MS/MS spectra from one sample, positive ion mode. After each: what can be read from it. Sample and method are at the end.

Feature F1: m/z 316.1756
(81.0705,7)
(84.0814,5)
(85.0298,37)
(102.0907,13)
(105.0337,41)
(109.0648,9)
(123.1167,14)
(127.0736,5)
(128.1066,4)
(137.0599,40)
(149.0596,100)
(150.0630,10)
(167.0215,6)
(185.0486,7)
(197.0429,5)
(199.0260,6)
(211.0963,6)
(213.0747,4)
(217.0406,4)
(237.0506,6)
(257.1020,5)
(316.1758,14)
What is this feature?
A weak lead: CAR 8:2;O2, C15H25NO6, [M+H]+. Elutes at 2.3 min.
Peaks:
  81.0705: C6H9+
  84.0814: C5H10N+
  102.0907: C5H12NO+
  105.0337: C7H5O+
  109.0648: C7H9O+
  123.1167: C9H15+
  128.1066: C7H14NO+
  137.0599: C8H9O2+
  149.0596: C9H9O2+
  211.0963: C11H15O4+
  213.0747: C10H13O5+
  257.1020: C12H17O6+ (loss of C3H9N)
  316.1758: C15H26NO6+ precursor

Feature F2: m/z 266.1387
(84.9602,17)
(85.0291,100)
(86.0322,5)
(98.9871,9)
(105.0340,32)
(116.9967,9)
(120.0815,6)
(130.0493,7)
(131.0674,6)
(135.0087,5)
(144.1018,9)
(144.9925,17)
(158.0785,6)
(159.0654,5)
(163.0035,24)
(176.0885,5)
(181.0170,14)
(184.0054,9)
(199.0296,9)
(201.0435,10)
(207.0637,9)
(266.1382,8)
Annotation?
Best ion formula, uncertain: C14H20NO4+. A better scan would help confirm this. Elutes at 2.3 min.
Peaks:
  85.0291: C4H5O2+
  105.0340: C7H5O+
  120.0815: C8H10N+
  130.0493: C5H8NO3+
  144.1018: C7H14NO2+
  159.0654: C7H11O4+
  266.1382: C14H20NO4+ precursor

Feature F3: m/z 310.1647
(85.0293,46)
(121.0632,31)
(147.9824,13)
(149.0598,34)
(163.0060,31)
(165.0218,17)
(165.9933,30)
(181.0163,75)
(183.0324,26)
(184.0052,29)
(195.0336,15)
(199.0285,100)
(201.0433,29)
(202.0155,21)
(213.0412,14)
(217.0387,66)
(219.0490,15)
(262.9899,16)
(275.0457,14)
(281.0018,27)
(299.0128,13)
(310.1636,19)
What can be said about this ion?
The ion is C16H24NO5+. A better scan would help confirm this. Much of the strong signal is not assigned to this ion. Elutes at 2.3 min.

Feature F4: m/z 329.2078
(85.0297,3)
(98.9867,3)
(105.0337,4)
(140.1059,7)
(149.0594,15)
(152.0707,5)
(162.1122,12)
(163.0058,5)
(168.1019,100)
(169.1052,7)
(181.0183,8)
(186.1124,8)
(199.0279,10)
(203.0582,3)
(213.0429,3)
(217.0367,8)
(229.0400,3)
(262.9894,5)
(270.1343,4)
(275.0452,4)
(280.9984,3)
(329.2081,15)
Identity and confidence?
Likely formula C16H28N2O5 ([M+H]+, ion C16H29N2O5+). Elutes at 2.3 min.
Ranked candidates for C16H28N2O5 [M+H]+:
  C[N+](C)(C)CC(CC(=O)[O-])OC(=O)CCC(=O)N1CCCCC1 (in silico): 0.17
  not listed: 0.83
Peaks:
  105.0337: C7H5O+
  149.0594: C9H9O2+
  152.0707: C8H10NO2+
  162.1122: C7H16NO3+
  168.1019: C9H14NO2+
  186.1124: C9H16NO3+
  270.1343: C13H20NO5+ (loss of C3H9N)
  329.2081: C16H29N2O5+ precursor

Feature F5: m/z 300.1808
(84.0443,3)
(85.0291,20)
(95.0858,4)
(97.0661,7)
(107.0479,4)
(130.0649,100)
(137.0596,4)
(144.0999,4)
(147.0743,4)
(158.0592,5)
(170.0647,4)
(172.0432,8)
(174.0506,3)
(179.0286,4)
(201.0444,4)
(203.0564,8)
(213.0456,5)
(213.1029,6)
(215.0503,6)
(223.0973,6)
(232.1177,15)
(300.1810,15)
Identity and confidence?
The ion is C15H26NO5+. A better scan would help confirm this. Elutes at 2.4 min.
Peaks:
  85.0291: C4H5O2+
  130.0649: C9H8N+
  158.0592: C10H8NO+
  223.0973: C12H15O4+ (loss of C3H11NO)
  232.1177: C10H18NO5+ (loss of C5H8)
  300.1810: C15H26NO5+ precursor

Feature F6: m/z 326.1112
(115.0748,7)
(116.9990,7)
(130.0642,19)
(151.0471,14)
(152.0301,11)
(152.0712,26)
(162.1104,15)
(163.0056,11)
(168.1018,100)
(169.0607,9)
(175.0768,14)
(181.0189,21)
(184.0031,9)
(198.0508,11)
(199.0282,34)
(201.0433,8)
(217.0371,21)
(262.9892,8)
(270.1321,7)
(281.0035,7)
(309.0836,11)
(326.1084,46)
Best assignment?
Likely formula C15H17N3O4 ([M+Na]+, ion C15H17N3NaO4+). Likely class: Carboxylic acids and derivatives. Elutes at 2.4 min.
Ranked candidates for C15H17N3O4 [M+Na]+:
  indol-3-ylacetylglutamine, NC(=O)CCC(NC(=O)Cc1c[nH]c2ccccc12)C(=O)O: 0.35
  not listed: 0.65
Peaks:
  115.0748: C6H11O2+
  130.0642: C9H8N+
  151.0471: C5H8N2NaO2+
  152.0712: C8H10NO2+
  168.1018: C9H14NO2+
  169.0607: C7H9N2O3+
  198.0508: C7H8N3O4+
  309.0836: C15H14N2NaO4+ (loss of NH3)
  326.1084: C15H17N3NaO4+ precursor

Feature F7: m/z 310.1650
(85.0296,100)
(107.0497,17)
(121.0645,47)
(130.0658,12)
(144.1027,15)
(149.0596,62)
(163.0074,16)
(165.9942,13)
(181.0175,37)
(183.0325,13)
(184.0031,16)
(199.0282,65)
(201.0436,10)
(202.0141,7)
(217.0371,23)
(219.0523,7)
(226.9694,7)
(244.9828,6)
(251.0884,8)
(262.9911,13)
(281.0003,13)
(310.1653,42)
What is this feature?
The ion is C16H24NO5+. Elutes at 2.4 min.

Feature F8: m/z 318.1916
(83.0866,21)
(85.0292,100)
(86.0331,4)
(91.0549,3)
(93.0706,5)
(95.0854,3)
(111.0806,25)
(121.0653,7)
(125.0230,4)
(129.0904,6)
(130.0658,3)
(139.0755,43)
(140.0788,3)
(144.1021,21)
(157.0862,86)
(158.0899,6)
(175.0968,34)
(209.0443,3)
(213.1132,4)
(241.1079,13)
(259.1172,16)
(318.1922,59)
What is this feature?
A weak lead: CAR 8:1;O2, C15H27NO6, [M+H]+. Elutes at 2.6 min.
Peaks:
  83.0866: C6H11+
  85.0292: C4H5O2+
  93.0706: C7H9+
  111.0806: C7H11O+
  121.0653: C8H9O+
  125.0230: C6H5O3+
  129.0904: C7H13O2+
  139.0755: C8H11O2+
  144.1021: C7H14NO2+
  157.0862: C8H13O3+
  175.0968: C8H15O4+
  241.1079: C12H17O5+ (loss of C3H11NO)
  259.1172: C12H19O6+ (loss of C3H9N)
  318.1922: C15H28NO6+ precursor

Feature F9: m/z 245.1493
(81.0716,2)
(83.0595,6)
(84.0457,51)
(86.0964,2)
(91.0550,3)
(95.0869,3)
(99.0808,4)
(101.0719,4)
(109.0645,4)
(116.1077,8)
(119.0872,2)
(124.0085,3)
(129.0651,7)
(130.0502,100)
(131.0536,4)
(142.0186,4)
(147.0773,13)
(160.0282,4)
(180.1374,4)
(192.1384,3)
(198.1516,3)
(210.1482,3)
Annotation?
Likely hexanoylglutamine, CCCCCC(=O)NC(CCC(N)=O)C(=O)O (C11H20N2O4, [M+H]+). Likely class: Carboxylic acids and derivatives. Elutes at 2.6 min.
Ranked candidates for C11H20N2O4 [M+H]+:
  hexanoylglutamine, CCCCCC(=O)NC(CCC(N)=O)C(=O)O: 0.76
  not listed: 0.24
Peaks:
  83.0595: C4H7N2+
  116.1077: C6H14NO+
  129.0651: C5H9N2O2+
  130.0502: C5H8NO3+
  147.0773: C5H11N2O3+ (loss of C6H10O)

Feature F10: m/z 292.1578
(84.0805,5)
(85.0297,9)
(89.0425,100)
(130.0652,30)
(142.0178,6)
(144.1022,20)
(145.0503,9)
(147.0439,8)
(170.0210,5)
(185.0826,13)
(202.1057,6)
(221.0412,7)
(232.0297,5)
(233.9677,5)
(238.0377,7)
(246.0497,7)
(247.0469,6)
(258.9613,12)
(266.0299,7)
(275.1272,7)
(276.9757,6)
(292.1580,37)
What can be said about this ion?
Best ion formula, uncertain: C13H26NO4S+. A better scan would help confirm this. Elutes at 2.6 min.
Peaks:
  84.0805: C5H10N+
  89.0425: C4H9S+
  130.0652: C9H8N+
  142.0178: C2H8NO4S+
  144.1022: C7H14NO2+
  145.0503: C6H9O4+
  147.0439: C9H7O2+
  292.1580: C13H26NO4S+ precursor

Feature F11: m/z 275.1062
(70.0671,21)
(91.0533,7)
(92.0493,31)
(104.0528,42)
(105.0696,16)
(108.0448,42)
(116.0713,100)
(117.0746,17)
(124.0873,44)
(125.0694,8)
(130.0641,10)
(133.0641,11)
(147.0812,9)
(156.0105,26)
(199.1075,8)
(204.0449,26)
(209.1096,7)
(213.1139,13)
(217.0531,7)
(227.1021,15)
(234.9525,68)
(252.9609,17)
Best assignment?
Likely formula C11H18N2O4S ([M+H]+, ion C11H19N2O4S+). Elutes at 2.6 min.
Ranked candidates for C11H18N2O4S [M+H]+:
  CSCCC(NC=O)C(=O)N1CCCC1C(=O)O (in silico): 0.22
  not listed: 0.78
Peaks:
  91.0533: C7H7+
  92.0493: C6H6N+
  104.0528: C4H10NS+
  105.0696: C8H9+
  108.0448: C6H6NO+
  116.0713: C5H10NO2+
  133.0641: C9H9O+
  147.0812: C10H11O+
  156.0105: C6H6NO2S+
  199.1075: C9H15N2O3+ (loss of C2H4OS)
  217.0531: C9H13O4S+ (loss of C2H6N2)
  227.1021: C10H15N2O4+ (loss of CH4S)

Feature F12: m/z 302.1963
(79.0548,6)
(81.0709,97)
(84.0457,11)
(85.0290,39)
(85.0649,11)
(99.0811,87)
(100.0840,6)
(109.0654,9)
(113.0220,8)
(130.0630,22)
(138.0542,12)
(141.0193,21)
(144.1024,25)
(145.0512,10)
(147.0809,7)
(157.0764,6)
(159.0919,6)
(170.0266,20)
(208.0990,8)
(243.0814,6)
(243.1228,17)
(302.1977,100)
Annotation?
Best ion formula, uncertain: C15H28NO5+. Elutes at 2.7 min.
Peaks:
  79.0548: C6H7+
  85.0290: C4H5O2+
  85.0649: C5H9O+
  99.0811: C6H11O+
  109.0654: C7H9O+
  138.0542: C7H8NO2+
  144.1024: C7H14NO2+
  147.0809: C10H11O+
  243.1228: C12H19O5+ (loss of C3H9N)
  302.1977: C15H28NO5+ precursor

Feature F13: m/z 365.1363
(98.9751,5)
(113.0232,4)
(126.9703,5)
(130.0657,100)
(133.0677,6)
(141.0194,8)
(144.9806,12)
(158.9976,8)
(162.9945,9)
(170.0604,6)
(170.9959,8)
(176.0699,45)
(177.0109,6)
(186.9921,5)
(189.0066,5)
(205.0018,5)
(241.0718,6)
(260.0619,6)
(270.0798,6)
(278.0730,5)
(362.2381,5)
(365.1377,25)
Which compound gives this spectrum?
Best ion formula, uncertain: C20H22NaO5+. This ion alone may not settle the call. Much of the strong signal is not assigned to this ion. Elutes at 2.7 min.

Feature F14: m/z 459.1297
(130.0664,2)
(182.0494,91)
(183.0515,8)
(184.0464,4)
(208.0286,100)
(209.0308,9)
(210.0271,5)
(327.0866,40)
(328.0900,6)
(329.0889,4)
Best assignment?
Likely CSc1nc(NC(=O)NC(C(=O)O)C(C)O)c2ncn(C3OC(CO)C(O)C3O)c2n1 (C16H22N6O8S, [M+H]+). Likely class: Purine nucleosides. Elutes at 2.8 min.
Ranked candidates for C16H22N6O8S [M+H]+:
  CSc1nc(NC(=O)NC(C(=O)O)C(C)O)c2ncn(C3OC(CO)C(O)C3O)c2n1: 0.74
  not listed: 0.26
Peaks:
  182.0494: C6H8N5S+
  327.0866: C11H15N6O4S+

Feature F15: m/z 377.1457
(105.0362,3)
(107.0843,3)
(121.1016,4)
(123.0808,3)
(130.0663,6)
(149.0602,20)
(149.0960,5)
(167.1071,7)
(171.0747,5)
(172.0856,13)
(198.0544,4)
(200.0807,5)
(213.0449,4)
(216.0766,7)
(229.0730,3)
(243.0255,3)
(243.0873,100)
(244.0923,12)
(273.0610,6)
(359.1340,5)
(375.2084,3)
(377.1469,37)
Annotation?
Likely Riboflavin, Cc1cc2nc3c(=O)[nH]c(=O)nc-3n(CC(O)C(O)C(O)CO)c2cc1C (C17H20N4O6, [M+H]+). Likely class: Pteridines and derivatives. Elutes at 2.8 min.
Ranked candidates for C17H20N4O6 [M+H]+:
  Riboflavin, Cc1cc2nc3c(=O)[nH]c(=O)nc-3n(CC(O)C(O)C(O)CO)c2cc1C: 0.88
  not listed: 0.12
Peaks:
  121.1016: C9H13+
  149.0602: C9H9O2+
  149.0960: C10H13O+
  167.1071: C10H15O2+
  216.0766: C11H10N3O2+
  273.0610: C12H9N4O4+
  359.1340: C17H19N4O5+ (loss of H2O)
  377.1469: C17H21N4O6+ precursor

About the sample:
Organism: Homo sapiens
Instrument: impact
Clinical group: non-type 1 diabetes
Method: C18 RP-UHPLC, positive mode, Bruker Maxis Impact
Material: Urine
Title: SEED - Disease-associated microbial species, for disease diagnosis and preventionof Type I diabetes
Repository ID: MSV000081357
